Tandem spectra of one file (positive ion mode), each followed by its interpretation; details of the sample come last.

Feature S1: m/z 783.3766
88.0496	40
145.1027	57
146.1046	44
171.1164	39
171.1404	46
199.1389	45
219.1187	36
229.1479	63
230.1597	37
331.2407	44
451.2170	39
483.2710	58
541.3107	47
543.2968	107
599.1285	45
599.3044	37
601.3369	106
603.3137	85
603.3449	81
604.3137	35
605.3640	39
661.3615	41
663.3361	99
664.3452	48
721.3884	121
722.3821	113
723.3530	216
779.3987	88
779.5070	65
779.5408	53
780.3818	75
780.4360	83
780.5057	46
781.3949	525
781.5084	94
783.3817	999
Precursor loses C2H4O2 to 723.3530, C6H12O6 to 603.3137. Small ions: 171.1164 C13H15+. No formula scored well. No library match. Retention 6.0 min.

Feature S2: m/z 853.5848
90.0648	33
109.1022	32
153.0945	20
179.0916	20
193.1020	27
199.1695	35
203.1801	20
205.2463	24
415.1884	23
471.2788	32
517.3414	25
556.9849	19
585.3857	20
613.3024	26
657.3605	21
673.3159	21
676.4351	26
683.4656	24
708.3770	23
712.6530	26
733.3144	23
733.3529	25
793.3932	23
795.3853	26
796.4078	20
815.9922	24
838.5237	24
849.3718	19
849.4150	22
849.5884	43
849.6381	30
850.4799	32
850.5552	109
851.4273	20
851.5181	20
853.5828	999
The ion is C42H86NaO15+. Another ion of the same compound would help confirm this. Retention 6.0 min.

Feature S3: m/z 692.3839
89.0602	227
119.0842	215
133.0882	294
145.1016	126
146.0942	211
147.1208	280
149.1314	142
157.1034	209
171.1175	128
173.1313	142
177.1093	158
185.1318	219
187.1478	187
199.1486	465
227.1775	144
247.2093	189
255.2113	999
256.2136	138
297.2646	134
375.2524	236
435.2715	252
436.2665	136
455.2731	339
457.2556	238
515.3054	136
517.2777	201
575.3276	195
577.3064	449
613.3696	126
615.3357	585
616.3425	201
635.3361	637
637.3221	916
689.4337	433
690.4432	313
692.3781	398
Best ion formula, uncertain: C33H58NO14+. A better scan would help confirm this. (p = 0.82). Retention 6.0 min.
Peaks:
- 89.0602: C4H9O2+
- 145.1016: C11H13+
- 171.1175: C13H15+
- 185.1318: C14H17+
- 187.1478: C14H19+
- 199.1486: C15H19+
- 255.2113: C19H27+
- 375.2524: C23H35O4+
- 515.3054: C23H47O12+ (C10H11NO2 lost)
- 575.3276: C25H51O14+ (C8H7N lost)
- 577.3064: C27H47NO12+•
- 615.3357: C31H51O12+ (C2H7NO2 lost)
- 616.3425: C31H52O12+•
- 692.3781: precursor

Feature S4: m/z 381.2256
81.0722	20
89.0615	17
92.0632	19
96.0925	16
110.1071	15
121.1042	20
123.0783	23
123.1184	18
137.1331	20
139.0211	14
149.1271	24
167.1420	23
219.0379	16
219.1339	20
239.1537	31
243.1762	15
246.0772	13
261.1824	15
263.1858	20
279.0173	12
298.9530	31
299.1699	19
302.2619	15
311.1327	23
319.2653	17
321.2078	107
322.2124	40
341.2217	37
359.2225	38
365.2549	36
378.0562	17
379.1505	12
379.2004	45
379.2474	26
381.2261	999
Best ion formula, uncertain: C19H34NaO6+. A better scan would help confirm this. Retention 6.0 min.

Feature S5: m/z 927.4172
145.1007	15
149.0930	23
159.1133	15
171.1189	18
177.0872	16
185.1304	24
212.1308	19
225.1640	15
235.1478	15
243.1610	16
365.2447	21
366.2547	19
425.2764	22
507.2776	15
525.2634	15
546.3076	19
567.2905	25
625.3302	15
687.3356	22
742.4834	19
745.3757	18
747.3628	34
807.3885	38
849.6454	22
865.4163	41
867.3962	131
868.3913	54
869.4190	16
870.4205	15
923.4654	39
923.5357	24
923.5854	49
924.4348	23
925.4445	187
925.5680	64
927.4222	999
Precursor loses C2H4O2 to 867.3962. Small ions: 145.1007 C11H13+. No formula scored well. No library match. Retention 6.0 min.

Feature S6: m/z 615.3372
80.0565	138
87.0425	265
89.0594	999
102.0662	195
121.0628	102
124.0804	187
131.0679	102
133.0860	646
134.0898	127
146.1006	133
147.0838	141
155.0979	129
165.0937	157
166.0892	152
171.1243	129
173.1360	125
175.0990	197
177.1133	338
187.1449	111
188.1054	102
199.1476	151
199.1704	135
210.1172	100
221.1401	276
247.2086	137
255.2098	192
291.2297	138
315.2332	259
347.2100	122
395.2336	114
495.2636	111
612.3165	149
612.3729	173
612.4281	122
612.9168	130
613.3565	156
Best ion formula, uncertain: C31H51O12+. Retention 6.0 min.

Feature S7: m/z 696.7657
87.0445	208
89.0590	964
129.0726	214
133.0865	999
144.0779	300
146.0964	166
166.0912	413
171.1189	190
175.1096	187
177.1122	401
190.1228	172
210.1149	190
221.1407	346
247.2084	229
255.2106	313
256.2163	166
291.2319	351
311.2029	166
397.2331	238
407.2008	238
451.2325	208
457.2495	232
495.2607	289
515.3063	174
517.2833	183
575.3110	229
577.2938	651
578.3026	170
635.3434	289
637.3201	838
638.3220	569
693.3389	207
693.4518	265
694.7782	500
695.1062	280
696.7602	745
Small ions: 146.0964 C10H12N+, 89.0590 C4H9O2+, 87.0445 C4H7O2+. Often a marker: 89.0590 (polyethylene glycol unit); isomers are possible. No formula scored well. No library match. Retention 6.0 min.

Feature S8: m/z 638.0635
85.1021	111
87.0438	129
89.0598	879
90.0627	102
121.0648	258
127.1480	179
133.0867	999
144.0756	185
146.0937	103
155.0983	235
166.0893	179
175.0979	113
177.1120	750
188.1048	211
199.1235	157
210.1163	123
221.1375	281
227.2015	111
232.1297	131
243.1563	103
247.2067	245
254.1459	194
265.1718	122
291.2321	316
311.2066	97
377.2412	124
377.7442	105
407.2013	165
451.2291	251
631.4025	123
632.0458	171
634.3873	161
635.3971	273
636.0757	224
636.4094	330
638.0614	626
Small ions: 127.1480 C9H19+, 89.0598 C4H9O2+, 87.0438 C4H7O2+, 85.1021 C6H13+. Often a marker: 89.0598 (polyethylene glycol unit); isomers are possible. No formula scored well. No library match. Retention 6.1 min.

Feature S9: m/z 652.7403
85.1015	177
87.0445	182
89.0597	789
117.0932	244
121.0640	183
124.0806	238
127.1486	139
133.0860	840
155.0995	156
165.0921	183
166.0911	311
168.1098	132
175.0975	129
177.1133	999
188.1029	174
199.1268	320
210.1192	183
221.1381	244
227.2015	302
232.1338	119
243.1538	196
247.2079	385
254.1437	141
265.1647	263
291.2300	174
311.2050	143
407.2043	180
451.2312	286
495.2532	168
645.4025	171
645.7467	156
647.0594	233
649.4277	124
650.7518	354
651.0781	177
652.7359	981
Small ions: 165.0921 C10H13O2+, 127.1486 C9H19+, 89.0597 C4H9O2+, 87.0445 C4H7O2+, 85.1015 C6H13+. Often a marker: 89.0597 (polyethylene glycol unit); isomers are possible. No formula scored well. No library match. Retention 6.1 min.

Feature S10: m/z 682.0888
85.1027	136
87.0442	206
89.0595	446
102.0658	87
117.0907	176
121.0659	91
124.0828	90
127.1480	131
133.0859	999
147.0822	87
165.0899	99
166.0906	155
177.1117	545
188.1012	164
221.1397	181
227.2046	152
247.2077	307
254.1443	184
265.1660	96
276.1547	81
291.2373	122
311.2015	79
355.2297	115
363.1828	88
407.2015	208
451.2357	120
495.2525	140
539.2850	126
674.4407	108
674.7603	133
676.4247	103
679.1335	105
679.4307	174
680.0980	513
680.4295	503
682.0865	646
Small ions: 127.1480 C9H19+, 121.0659 C8H9O+, 102.0658 C3H8N3O+, 89.0595 C4H9O2+, 87.0442 C4H7O2+. Often a marker: 89.0595 (polyethylene glycol unit); isomers are possible. No formula scored well. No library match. Retention 6.1 min.

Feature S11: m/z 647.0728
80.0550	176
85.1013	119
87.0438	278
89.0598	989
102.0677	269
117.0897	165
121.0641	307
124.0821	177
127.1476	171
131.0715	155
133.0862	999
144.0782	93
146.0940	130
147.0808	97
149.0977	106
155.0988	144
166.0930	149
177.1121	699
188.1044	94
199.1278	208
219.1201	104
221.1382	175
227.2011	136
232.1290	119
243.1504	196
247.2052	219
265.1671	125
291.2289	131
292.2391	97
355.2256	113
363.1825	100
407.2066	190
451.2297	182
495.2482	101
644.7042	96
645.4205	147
Small ions: 127.1476 C9H19+, 89.0598 C4H9O2+, 87.0438 C4H7O2+, 85.1013 C6H13+. Often a marker: 89.0598 (polyethylene glycol unit); isomers are possible. No formula scored well. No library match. Retention 6.1 min.

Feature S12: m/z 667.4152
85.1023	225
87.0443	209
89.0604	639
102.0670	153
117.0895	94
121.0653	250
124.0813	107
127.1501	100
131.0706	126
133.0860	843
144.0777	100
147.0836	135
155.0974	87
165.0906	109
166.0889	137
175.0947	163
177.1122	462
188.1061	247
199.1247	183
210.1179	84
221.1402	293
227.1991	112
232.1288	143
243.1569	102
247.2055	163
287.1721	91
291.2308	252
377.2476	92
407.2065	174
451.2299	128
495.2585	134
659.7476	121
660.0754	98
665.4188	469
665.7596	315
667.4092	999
Small ions: 131.0706 C6H11O3+, 121.0653 C8H9O+, 89.0604 C4H9O2+, 87.0443 C4H7O2+. Often a marker: 89.0604 (polyethylene glycol unit); isomers are possible. No formula scored well. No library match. Retention 6.1 min.

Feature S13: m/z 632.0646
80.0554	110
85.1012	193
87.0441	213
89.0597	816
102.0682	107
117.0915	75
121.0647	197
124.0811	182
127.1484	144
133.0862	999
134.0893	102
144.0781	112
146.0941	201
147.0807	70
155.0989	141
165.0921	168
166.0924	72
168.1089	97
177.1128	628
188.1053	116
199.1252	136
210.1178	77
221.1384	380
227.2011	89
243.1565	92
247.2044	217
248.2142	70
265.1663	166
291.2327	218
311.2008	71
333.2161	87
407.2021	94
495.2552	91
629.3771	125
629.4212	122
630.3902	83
Small ions: 165.0921 C10H13O2+, 127.1484 C9H19+, 117.0915 C6H13O2+, 89.0597 C4H9O2+, 87.0441 C4H7O2+, 85.1012 C6H13+. Often a marker: 89.0597 (polyethylene glycol unit); isomers are possible. No formula scored well. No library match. Retention 6.1 min.

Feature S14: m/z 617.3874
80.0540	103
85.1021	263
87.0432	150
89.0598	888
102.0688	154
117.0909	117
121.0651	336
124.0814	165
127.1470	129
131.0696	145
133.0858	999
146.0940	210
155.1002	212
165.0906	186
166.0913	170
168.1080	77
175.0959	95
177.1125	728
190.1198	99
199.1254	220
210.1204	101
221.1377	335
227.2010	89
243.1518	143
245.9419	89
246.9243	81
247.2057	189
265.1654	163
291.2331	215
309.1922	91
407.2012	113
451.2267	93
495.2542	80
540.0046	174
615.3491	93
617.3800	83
Best ion formula, uncertain: C30H58NaO11+. This spectrum alone may not be enough to confirm it. (p = 0.57). Retention 6.1 min.
Peaks:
- 85.1021: C6H13+
- 87.0432: C4H7O2+
- 89.0598: C4H9O2+
- 117.0909: C6H13O2+
- 121.0651: C8H9O+
- 131.0696: C6H11O3+
- 165.0906: C10H13O2+
- 175.0959: C8H15O4+
- 177.1125: C8H17O4+
- 221.1377: C10H21O5+
- 227.2010: C14H27O2+
- 247.2057: C17H27O+
- 265.1654: C12H25O6+
- 291.2331: C19H31O2+
- 309.1922: C14H29O7+

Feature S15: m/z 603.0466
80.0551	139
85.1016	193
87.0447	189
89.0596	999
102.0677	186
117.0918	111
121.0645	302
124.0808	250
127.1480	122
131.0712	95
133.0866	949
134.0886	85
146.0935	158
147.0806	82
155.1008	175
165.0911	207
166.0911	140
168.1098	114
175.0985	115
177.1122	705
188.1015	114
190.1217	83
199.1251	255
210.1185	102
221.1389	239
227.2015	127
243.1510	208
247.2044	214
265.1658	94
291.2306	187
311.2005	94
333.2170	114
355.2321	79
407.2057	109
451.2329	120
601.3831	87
Small ions: 131.0712 C6H11O3+, 127.1480 C9H19+, 117.0918 C6H13O2+, 89.0596 C4H9O2+, 87.0447 C4H7O2+, 85.1016 C6H13+. Often a marker: 89.0596 (polyethylene glycol unit); isomers are possible. No formula scored well. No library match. Retention 6.1 min.

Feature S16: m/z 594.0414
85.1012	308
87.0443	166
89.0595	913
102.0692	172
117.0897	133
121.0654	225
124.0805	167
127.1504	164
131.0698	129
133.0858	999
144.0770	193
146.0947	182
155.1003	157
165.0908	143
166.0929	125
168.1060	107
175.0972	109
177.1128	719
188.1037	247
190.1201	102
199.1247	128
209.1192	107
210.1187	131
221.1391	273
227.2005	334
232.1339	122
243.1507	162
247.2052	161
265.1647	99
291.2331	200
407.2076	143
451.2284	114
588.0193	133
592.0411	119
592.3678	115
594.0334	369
Small ions: 121.0654 C8H9O+, 89.0595 C4H9O2+, 87.0443 C4H7O2+, 85.1012 C6H13+. Often a marker: 89.0595 (polyethylene glycol unit); isomers are possible. No formula scored well. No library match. Retention 6.1 min.

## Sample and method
Sample origin: Homo sapiens
MS platform: maXis
Study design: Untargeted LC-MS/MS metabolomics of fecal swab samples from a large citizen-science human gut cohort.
Material: feces
Extract: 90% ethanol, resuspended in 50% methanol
Clinical group: unhealthy (not otherwise specified)
Dataset: AmericanGut3K dataset
